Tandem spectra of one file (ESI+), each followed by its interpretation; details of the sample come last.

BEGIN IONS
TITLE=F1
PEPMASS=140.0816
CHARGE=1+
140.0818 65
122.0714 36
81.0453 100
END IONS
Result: [M+H]+ of C6H9N3O, probably 4-Amino-5-hydroxymethyl-2-methylpyrimidine, Cc1ncc(CO)c(=N)[nH]1. Likely class: Diazines. Estimated probability 0.80. RT = 291 s CE 35.
Possible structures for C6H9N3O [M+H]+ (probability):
  80% 4-Amino-5-hydroxymethyl-2-methylpyrimidine, Cc1ncc(CO)c(=N)[nH]1
  20% something else
Peak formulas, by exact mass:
  81.0453 C4H5N2+ (C2H5NO lost)
  122.0714 C6H8N3+ (H2O lost)
  140.0818 precursor

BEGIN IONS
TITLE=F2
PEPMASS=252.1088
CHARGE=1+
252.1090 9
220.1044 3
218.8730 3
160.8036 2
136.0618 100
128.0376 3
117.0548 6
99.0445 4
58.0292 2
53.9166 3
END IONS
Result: Tentatively Deoxyadenosine, Nc1ncnc2c1ncn2C1CC(O)C(CO)O1 (C10H13N5O3, [M+H]+). Estimated probability 0.55. RT = 398 s CE 35.
Possible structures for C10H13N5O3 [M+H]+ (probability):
  55% Deoxyadenosine, Nc1ncnc2c1ncn2C1CC(O)C(CO)O1
  5% 5'-deoxyadenosine, CC1OC(n2cnc3c(N)ncnc32)C(O)C1O
  40% something else
Peak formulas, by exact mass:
  99.0445 C5H7O2+
  117.0548 C5H9O3+
  136.0618 C5H6N5+
  252.1090 precursor

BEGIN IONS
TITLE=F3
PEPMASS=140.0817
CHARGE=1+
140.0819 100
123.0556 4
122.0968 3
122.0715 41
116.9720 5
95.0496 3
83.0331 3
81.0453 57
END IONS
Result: [M+H]+ of C6H9N3O, probably 4-Amino-5-hydroxymethyl-2-methylpyrimidine, Cc1ncc(CO)c(=N)[nH]1. Likely class: Diazines. Estimated probability 0.79. RT = 345 s CE 35.
Possible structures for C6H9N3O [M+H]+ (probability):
  79% 4-Amino-5-hydroxymethyl-2-methylpyrimidine, Cc1ncc(CO)c(=N)[nH]1
  21% something else
Peak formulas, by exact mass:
  81.0453 C4H5N2+ (C2H5NO lost)
  122.0715 C6H8N3+ (H2O lost)
  123.0556 C6H7N2O+ (NH3 lost)
  140.0819 precursor

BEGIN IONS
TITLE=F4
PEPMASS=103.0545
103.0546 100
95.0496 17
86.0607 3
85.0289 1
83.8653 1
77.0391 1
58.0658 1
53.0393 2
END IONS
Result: Ion formula C8H7+; adduct and structure open. RT = 239 s CE 35.

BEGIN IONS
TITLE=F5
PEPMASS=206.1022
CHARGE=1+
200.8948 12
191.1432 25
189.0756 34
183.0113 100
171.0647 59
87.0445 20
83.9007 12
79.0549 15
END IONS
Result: Ion formula probably C8H16NO5+. RT = 324 s CE 35.

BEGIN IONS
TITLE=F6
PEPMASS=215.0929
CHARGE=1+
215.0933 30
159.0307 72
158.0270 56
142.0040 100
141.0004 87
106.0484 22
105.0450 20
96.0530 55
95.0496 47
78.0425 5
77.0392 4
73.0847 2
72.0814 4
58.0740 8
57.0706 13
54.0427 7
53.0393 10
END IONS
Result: Mass differences fit C4H8 to 159.0307. Low-mass fragments fit 105.0450 C6H5N2+, 95.0496 C6H7O+. Formula: undetermined. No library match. RT = 328 s CE 35.

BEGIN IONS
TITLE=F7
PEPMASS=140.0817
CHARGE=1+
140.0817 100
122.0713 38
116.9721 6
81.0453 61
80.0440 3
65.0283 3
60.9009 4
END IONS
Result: [M+H]+ of C6H9N3O, probably 4-Amino-5-hydroxymethyl-2-methylpyrimidine, Cc1ncc(CO)c(=N)[nH]1. Likely class: Diazines. Estimated probability 0.79. RT = 371 s CE 35.
Possible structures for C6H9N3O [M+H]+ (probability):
  79% 4-Amino-5-hydroxymethyl-2-methylpyrimidine, Cc1ncc(CO)c(=N)[nH]1
  21% something else
Peak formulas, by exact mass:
  81.0453 C4H5N2+ (C2H5NO lost)
  122.0713 C6H8N3+ (H2O lost)
  140.0817 precursor

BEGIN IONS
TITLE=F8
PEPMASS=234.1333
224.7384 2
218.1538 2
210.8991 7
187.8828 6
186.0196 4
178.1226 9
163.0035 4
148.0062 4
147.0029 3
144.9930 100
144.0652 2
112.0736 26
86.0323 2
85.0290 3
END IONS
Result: Ion formula C10H20NO5+; adduct and structure open. Another ion of the same compound would help confirm this. The spectrum may be mixed. RT = 204 s CE 35.

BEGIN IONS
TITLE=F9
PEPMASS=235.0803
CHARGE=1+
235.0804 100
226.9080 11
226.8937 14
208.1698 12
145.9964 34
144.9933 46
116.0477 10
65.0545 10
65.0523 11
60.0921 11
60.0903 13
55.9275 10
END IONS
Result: Ion formula C7H17NNaO4S+; adduct and structure open. What was isolated is the M+1 isotope of that ion. RT = 374 s CE 35.

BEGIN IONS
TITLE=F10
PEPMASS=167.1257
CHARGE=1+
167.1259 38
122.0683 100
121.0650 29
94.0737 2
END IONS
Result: Ion formula C10H16NO+; adduct and structure open. What was isolated is the M+1 isotope of that ion. RT = 236 s CE 35.

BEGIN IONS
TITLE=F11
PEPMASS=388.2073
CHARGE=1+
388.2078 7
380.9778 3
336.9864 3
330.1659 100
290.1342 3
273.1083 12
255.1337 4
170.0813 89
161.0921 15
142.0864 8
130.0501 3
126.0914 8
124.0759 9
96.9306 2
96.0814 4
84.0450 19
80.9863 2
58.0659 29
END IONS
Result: Low-mass fragments fit 170.0813 C8H12NO3+, 161.0921 C6H13N2O3+, 142.0864 C7H12NO2+, 126.0914 C7H12NO+, 124.0759 C7H10NO+, 84.0450 C4H6NO+. Formula: undetermined. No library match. RT = 400 s CE 35.

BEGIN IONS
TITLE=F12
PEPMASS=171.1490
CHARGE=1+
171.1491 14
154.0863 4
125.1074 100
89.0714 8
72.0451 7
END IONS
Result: Ion formula probably C9H19N2O+. This spectrum alone may not be enough to confirm it. Estimated probability 0.84. The spectrum may be mixed. RT = 311 s CE 35.
Possible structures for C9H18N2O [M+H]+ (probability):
  11% 3-Cyclohexyl-1,1-dimethylurea, CN(C)C(=O)NC1CCCCC1
  89% something else
Peak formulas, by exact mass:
  72.0451 C3H6NO+ (C6H13N lost)
  89.0714 C3H9N2O+ (C6H10 lost)
  125.1074 C7H13N2+ (C2H6O lost)
  171.1491 precursor

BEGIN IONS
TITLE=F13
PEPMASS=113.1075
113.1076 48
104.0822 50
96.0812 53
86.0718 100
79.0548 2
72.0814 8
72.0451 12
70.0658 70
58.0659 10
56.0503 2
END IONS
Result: Ion formula C6H13N2+; adduct and structure open. RT = 332 s CE 35.

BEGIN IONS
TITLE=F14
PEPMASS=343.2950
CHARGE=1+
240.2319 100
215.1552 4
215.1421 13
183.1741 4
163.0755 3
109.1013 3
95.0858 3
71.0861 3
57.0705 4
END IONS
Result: Ion formula C19H39N2O3+; adduct and structure open. RT = 327 s CE 35.

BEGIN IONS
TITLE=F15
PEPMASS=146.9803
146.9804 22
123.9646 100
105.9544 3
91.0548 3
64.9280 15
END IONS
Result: Probably not a sample metabolite as such: magnesium adduct ion, MgC2H4N2O2Cl+. Estimated probability 0.69. RT = 242 s CE 35.

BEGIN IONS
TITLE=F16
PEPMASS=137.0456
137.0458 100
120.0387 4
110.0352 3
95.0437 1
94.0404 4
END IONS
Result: Ion C5H5N4O+, likely [M+H]+ of C5H4N4O; structure open. Estimated probability 0.77. The spectrum may be mixed. RT = 292 s CE 35.
Possible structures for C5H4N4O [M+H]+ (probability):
  41% Hypoxanthine, Oc1ncnc2nc[nH]c12
  3% 9-hydroxypurine, On1cnc2cncnc21
  56% something else
Peak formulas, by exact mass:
  94.0404 C4H4N3+ (HNCO lost)
  110.0352 C4H4N3O+ (HCN lost)
  137.0458 precursor

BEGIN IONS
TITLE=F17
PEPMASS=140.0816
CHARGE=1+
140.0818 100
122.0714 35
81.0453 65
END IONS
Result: [M+H]+ of C6H9N3O, probably 4-Amino-5-hydroxymethyl-2-methylpyrimidine, Cc1ncc(CO)c(=N)[nH]1. Likely class: Diazines. Estimated probability 0.80. RT = 235 s CE 35.
Possible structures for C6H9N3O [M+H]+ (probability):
  80% 4-Amino-5-hydroxymethyl-2-methylpyrimidine, Cc1ncc(CO)c(=N)[nH]1
  20% something else
Peak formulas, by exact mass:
  81.0453 C4H5N2+ (C2H5NO lost)
  122.0714 C6H8N3+ (H2O lost)
  140.0818 precursor

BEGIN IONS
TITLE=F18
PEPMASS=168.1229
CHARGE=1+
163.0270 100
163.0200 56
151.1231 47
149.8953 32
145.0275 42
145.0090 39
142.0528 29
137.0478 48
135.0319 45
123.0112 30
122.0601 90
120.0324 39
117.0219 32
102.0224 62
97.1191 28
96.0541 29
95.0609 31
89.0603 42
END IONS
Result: Ion formula probably C6H18NO4+. This spectrum alone may not be enough to confirm it. The spectrum may be mixed. RT = 390 s CE 35.

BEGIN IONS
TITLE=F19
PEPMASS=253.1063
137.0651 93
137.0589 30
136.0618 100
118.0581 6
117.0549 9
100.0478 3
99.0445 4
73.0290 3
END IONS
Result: Low-mass fragments fit 136.0618 C5H6N5+, 117.0549 C5H9O3+. Formula: undetermined. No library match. The spectrum may be mixed. RT = 226 s CE 35.

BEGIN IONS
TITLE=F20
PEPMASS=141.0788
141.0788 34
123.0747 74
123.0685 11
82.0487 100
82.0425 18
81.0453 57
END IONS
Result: Low-mass fragments fit 81.0453 C4H5N2+. Formula: undetermined. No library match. The spectrum may be mixed. RT = 197 s CE 35.

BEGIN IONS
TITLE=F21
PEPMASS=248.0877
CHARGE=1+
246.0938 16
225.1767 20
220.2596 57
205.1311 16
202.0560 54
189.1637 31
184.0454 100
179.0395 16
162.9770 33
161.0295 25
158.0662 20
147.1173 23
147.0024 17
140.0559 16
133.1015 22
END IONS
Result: Formula: undetermined. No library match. RT = 396 s CE 35.

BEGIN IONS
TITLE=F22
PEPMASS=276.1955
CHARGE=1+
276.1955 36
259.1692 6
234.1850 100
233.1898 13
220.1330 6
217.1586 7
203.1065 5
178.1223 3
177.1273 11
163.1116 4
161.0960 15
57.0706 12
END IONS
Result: Ion formula C17H26NO2+; adduct and structure open. RT = 277 s CE 35.

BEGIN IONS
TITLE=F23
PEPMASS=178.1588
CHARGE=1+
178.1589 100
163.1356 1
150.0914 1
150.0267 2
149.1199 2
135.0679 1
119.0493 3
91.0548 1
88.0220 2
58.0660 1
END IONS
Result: Ion formula probably C12H20N+. RT = 233 s CE 35.

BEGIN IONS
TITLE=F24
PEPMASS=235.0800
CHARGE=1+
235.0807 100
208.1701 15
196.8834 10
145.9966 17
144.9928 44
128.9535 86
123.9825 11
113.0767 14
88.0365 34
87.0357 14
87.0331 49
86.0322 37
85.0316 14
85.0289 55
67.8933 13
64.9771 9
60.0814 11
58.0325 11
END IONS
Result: Ion formula probably C7H17NNaO4S+. What was isolated is the M+1 isotope of that ion. RT = 244 s CE 35.

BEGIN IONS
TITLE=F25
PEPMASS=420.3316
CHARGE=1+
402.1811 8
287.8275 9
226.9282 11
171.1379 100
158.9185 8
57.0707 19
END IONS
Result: [M+NH4]+ of C22H42O6; a weak lead is Triethylene glycol bis(2-ethylhexanoate), CCCCC(CC)C(=O)OCCOCCOCCOC(=O)C(CC)CCCC or something close to it. Estimated probability 0.55. RT = 356 s CE 35.
Possible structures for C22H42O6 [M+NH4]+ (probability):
  17% Triethylene glycol bis(2-ethylhexanoate), CCCCC(CC)C(=O)OCCOCCOCCOC(=O)C(CC)CCCC
  4% 2-[2-[2-(2-ethylhexanoyloxy)ethoxy]ethoxy]ethyl octanoate, CCCCCCCC(=O)OCCOCCOCCOC(=O)C(CC)CCCC
  79% something else
Peak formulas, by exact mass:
  57.0707 C4H9+
  171.1379 C10H19O2+

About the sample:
Instrument: Q Exactive
Study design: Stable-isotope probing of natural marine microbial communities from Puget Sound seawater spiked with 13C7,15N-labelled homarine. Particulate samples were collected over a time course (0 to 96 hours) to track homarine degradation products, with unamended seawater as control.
Method: HILIC positive mode DDA
Material: standard mix of compounds in water
Run type: standard
Sample: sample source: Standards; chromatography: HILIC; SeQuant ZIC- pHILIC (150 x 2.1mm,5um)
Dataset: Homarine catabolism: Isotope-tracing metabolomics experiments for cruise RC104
